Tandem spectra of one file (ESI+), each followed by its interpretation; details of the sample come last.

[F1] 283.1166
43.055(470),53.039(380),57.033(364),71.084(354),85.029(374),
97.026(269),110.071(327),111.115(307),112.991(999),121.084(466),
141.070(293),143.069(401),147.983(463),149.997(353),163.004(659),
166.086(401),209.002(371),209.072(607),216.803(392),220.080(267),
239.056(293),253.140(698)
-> Fragments with one fitting formula: 141.070 C11H9+, 85.029 C4H5O2+, 71.084 C5H11+, 57.033 C3H5O+, 53.039 C4H5+, 43.055 C3H7+. No formula scored well. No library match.

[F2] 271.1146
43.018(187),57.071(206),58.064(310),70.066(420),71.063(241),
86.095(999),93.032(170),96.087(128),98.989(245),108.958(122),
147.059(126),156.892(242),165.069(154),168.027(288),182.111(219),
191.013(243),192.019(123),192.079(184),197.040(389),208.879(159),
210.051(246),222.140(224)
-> Fragments with one fitting formula: 86.095 C5H12N+, 70.066 C4H8N+, 58.064 C3H8N+, 43.018 C2H3O+. No formula scored well. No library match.

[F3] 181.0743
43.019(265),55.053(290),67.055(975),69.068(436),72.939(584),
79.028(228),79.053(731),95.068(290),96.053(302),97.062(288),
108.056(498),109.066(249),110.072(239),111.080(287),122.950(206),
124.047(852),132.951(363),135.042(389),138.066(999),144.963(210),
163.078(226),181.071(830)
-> Fragments with one fitting formula: 109.066 C7H9O+, 69.068 C5H9+, 55.053 C4H7+, 43.019 C2H3O+. No formula scored well. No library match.

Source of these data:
Source: Homo sapiens
Mass spectrometer: 6545 Q-TOF LC/MS
Study: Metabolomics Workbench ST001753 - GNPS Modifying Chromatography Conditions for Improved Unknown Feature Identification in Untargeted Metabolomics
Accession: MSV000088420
